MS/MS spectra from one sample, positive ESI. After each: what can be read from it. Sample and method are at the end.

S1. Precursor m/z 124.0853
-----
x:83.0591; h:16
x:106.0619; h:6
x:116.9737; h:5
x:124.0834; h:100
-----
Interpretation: Best ion formula, uncertain: C4H11N3Na+. A better scan would help confirm this. Retention time: 8.3 min.
Peak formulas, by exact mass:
- m/z 124.0834 C4H11N3Na+ (precursor)
- m/z 83.0591 C4H7N2+ (loss of H4NNa)

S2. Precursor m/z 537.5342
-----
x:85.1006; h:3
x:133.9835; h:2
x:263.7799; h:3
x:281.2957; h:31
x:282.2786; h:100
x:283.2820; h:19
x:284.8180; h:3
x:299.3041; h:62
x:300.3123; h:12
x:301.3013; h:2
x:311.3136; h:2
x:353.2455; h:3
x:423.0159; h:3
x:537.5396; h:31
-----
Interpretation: Tentatively N-[2-(hexadecanoylamino)ethyl]hexadecanamide, CCCCCCCCCCCCCCCC(=O)NCCNC(=O)CCCCCCCCCCCCCCC or a related isomer (C34H68N2O2, [M+H]+). Likely class: Fatty Acyls. Retention time: 7.4 min.
Candidates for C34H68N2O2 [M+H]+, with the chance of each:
- N-[2-(hexadecanoylamino)ethyl]hexadecanamide, CCCCCCCCCCCCCCCC(=O)NCCNC(=O)CCCCCCCCCCCCCCC: 0.67
- none of these: 0.33
Peak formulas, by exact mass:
- m/z 537.5396 C34H69N2O2+ (precursor)
- m/z 299.3041 C18H39N2O+
- m/z 282.2786 C18H36NO+
- m/z 281.2957 C18H37N2+

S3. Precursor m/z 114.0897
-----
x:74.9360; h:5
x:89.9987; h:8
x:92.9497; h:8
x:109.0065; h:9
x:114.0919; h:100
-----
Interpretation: Best ion formula, uncertain: C6H12NO+. Retention time: 8.4 min.

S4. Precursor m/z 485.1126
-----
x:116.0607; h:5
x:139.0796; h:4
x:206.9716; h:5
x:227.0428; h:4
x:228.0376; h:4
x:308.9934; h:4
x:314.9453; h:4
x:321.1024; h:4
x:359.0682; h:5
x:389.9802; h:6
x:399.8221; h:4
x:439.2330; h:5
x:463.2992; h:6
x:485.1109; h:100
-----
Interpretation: Best ion formula, uncertain: C23H21F3N2NaO3S+. This ion alone may not settle the call. Retention time: 5.9 min.
Peak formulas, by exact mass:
- m/z 485.1109 C23H21F3N2NaO3S+ (precursor)
- m/z 116.0607 C9H8+•

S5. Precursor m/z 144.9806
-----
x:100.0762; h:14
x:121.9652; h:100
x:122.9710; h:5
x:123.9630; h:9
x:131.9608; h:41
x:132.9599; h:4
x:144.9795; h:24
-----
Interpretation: Reads as inorganic or metal-containing ion. Retention time: 9.2 min.

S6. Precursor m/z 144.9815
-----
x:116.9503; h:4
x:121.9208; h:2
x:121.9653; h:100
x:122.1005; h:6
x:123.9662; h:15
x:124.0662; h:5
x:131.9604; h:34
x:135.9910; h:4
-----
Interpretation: Reads as inorganic or metal-containing ion. Retention time: 9.2 min.

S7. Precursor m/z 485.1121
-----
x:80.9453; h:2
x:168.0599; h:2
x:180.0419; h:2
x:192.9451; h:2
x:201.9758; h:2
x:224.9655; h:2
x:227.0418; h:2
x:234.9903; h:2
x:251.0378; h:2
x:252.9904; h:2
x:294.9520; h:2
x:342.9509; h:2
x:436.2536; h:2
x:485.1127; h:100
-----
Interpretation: Best ion formula, uncertain: C23H21F3N2NaO3S+. This ion alone may not settle the call. Retention time: 5.9 min.

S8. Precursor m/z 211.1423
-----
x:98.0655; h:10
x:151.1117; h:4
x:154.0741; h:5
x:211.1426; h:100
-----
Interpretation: Best ion formula, uncertain: C11H19N2O2+. A better scan would help confirm this. Retention time: 7.0 min.

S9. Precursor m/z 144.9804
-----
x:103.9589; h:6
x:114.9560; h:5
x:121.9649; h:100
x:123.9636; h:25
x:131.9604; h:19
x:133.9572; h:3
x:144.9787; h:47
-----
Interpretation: Reads as inorganic or metal-containing ion. Retention time: 9.2 min.

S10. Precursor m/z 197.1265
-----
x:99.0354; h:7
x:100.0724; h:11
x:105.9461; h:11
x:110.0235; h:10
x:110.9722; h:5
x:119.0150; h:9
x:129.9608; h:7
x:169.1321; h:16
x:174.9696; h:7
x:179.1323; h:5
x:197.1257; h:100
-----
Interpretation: Best ion formula, uncertain: C8H18N2NaO2+. A better scan would help confirm this. Retention time: 6.0 min.

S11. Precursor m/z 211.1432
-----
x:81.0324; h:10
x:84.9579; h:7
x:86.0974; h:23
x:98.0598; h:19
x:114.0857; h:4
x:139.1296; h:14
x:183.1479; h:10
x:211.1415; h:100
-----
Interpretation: Mass differences fit CO to 183.1479. Low-mass fragments fit 86.0974 C5H12N+. No confident formula. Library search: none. Retention time: 5.9 min.

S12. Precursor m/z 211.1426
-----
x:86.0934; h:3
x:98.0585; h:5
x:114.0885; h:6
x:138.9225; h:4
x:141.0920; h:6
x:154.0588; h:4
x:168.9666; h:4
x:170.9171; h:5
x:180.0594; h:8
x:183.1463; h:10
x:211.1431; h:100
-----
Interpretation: Best ion formula, uncertain: C11H19N2O2+. Retention time: 6.5 min.

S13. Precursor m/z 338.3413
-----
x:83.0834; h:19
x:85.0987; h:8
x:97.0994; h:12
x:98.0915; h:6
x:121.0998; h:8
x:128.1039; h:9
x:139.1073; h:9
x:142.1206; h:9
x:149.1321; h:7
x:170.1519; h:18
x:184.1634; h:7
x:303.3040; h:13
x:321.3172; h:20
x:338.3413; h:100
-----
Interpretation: The ion is C22H44NO+. A better scan would help confirm this. Retention time: 7.8 min.

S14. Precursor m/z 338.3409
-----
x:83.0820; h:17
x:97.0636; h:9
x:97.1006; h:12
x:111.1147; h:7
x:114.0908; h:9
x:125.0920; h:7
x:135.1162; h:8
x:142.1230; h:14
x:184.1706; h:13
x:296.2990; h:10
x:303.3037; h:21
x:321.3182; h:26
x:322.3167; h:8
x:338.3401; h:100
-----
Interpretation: The ion is C22H44NO+. Retention time: 7.8 min.

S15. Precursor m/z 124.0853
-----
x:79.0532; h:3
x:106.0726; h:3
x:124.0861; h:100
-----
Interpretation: The ion is C6H10N3+. Retention time: 8.8 min.

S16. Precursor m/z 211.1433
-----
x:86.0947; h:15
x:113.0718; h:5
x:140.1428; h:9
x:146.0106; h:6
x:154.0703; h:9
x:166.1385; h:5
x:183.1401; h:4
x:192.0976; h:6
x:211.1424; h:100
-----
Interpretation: Best ion formula, uncertain: C11H19N2O2+. A better scan would help confirm this. Retention time: 7.0 min.

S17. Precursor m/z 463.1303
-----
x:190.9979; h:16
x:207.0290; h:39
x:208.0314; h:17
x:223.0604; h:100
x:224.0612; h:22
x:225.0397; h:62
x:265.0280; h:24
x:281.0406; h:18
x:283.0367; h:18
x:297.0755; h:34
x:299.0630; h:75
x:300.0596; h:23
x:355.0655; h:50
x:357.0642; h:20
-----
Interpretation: Best ion formula, uncertain: C23H22F3N2O3S+. Retention time: 5.9 min.
Peak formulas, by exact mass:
- m/z 357.0642 C19H12F3N2S+ (loss of C4H10O3)
- m/z 225.0397 C8H11F2O3S+
- m/z 223.0604 C9H13F2O2S+

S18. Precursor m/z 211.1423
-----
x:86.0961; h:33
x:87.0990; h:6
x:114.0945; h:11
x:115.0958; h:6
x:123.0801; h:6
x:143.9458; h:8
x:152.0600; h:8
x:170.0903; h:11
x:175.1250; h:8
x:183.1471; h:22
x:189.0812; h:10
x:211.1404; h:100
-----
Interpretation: Mass differences fit CO to 183.1471. Low-mass fragments fit 86.0961 C5H12N+. No confident formula. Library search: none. Retention time: 5.9 min.

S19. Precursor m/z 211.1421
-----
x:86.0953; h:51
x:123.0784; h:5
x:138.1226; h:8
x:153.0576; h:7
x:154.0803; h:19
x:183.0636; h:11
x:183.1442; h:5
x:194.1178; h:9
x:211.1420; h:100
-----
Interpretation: Best ion formula, uncertain: C9H20N2NaO2+. A better scan would help confirm this. Retention time: 7.6 min.

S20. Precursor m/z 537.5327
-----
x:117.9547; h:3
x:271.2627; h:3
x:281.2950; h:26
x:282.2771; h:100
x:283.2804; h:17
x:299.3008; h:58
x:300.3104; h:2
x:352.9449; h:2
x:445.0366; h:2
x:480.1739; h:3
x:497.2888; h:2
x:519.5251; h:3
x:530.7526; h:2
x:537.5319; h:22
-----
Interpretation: Tentatively N-[2-(hexadecanoylamino)ethyl]hexadecanamide, CCCCCCCCCCCCCCCC(=O)NCCNC(=O)CCCCCCCCCCCCCCC or a related isomer (C34H68N2O2, [M+H]+). Likely class: Fatty Acyls. A better scan would help confirm this. Retention time: 7.5 min.
Candidates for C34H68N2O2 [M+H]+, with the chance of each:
- N-[2-(hexadecanoylamino)ethyl]hexadecanamide, CCCCCCCCCCCCCCCC(=O)NCCNC(=O)CCCCCCCCCCCCCCC: 0.63
- none of these: 0.37
Peak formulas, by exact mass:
- m/z 537.5319 C34H69N2O2+ (precursor)
- m/z 282.2771 C18H36NO+
- m/z 281.2950 C18H37N2+

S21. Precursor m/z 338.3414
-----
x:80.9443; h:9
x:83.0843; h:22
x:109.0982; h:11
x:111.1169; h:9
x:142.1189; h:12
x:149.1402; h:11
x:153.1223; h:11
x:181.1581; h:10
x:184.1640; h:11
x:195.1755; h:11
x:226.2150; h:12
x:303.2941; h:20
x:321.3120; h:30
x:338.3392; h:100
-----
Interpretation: A weak lead: FA 22:1 amide, C22H43NO, [M+H]+. Retention time: 7.7 min.

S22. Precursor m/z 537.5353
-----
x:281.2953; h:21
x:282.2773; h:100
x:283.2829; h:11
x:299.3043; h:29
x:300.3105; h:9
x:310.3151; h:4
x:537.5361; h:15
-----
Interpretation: Tentatively N-[2-(hexadecanoylamino)ethyl]hexadecanamide, CCCCCCCCCCCCCCCC(=O)NCCNC(=O)CCCCCCCCCCCCCCC or a related isomer (C34H68N2O2, [M+H]+). Likely class: Fatty Acyls. Retention time: 7.4 min.
Candidates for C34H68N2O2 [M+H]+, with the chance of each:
- N-[2-(hexadecanoylamino)ethyl]hexadecanamide, CCCCCCCCCCCCCCCC(=O)NCCNC(=O)CCCCCCCCCCCCCCC: 0.67
- none of these: 0.33
Peak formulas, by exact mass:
- m/z 537.5361 C34H69N2O2+ (precursor)
- m/z 299.3043 C18H39N2O+
- m/z 282.2773 C18H36NO+
- m/z 281.2953 C18H37N2+

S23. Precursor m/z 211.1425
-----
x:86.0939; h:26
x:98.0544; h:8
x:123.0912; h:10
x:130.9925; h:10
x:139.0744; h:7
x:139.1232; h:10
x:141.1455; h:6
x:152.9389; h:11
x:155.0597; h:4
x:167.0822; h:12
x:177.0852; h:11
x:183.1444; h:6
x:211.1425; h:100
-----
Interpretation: The ion is C11H19N2O2+. A better scan would help confirm this. Retention time: 6.0 min.

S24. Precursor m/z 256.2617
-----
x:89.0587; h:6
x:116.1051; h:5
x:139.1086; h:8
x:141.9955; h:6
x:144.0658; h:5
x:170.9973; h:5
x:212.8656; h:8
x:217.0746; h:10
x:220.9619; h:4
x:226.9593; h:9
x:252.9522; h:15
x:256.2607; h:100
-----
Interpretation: Best ion formula, uncertain: C16H34NO+. A better scan would help confirm this. Retention time: 6.1 min.

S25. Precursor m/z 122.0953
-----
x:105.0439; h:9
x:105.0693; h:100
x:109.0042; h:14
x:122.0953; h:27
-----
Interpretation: Best ion formula, uncertain: C8H12N+. A better scan would help confirm this. Retention time: 6.1 min.
Peak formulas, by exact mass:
- m/z 122.0953 C8H12N+ (precursor)
- m/z 105.0693 C8H9+ (loss of NH3)

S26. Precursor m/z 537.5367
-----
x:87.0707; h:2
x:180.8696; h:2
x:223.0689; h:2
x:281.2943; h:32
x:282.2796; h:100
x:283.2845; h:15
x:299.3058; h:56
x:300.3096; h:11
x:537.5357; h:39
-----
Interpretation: Tentatively N-[2-(hexadecanoylamino)ethyl]hexadecanamide, CCCCCCCCCCCCCCCC(=O)NCCNC(=O)CCCCCCCCCCCCCCC or a related isomer (C34H68N2O2, [M+H]+). Likely class: Fatty Acyls. Retention time: 7.4 min.
Candidates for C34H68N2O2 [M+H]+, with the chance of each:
- N-[2-(hexadecanoylamino)ethyl]hexadecanamide, CCCCCCCCCCCCCCCC(=O)NCCNC(=O)CCCCCCCCCCCCCCC: 0.67
- none of these: 0.33
Peak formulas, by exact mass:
- m/z 537.5357 C34H69N2O2+ (precursor)
- m/z 299.3058 C18H39N2O+
- m/z 282.2796 C18H36NO+
- m/z 281.2943 C18H37N2+

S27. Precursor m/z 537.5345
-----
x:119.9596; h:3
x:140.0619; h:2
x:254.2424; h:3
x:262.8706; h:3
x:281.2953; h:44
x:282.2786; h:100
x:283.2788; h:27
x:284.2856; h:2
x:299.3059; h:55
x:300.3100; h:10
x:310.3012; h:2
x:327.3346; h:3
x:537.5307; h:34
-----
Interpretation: Tentatively N-[2-(hexadecanoylamino)ethyl]hexadecanamide, CCCCCCCCCCCCCCCC(=O)NCCNC(=O)CCCCCCCCCCCCCCC or a related isomer (C34H68N2O2, [M+H]+). Likely class: Fatty Acyls. Retention time: 7.5 min.
Candidates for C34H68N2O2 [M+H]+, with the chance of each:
- N-[2-(hexadecanoylamino)ethyl]hexadecanamide, CCCCCCCCCCCCCCCC(=O)NCCNC(=O)CCCCCCCCCCCCCCC: 0.67
- none of these: 0.33
Peak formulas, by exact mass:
- m/z 537.5307 C34H69N2O2+ (precursor)
- m/z 299.3059 C18H39N2O+
- m/z 282.2786 C18H36NO+
- m/z 281.2953 C18H37N2+

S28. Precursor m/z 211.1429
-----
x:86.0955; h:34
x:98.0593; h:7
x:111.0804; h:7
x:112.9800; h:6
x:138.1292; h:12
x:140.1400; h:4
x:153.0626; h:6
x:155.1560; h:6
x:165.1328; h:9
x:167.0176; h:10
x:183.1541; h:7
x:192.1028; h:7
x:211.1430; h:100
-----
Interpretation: Tentatively Cyclo(proline-leucine), CC(C)CC1NC(=O)C2CCCN2C1=O or a related isomer (C11H18N2O2, [M+H]+). Retention time: 8.1 min.

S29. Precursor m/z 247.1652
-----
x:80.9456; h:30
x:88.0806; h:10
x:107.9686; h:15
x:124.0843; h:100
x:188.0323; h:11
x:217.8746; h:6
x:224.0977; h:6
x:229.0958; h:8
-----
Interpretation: Best ion formula, uncertain: C12H19N6+. A better scan would help confirm this. Some main peaks are unassigned, so the spectrum may be mixed. Retention time: 9.1 min.

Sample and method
Acquired on: maXis
Method: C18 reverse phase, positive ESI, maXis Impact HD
Run type: blank
Dataset: HMP cultures full set
Keywords: bacteria, cultures, gut
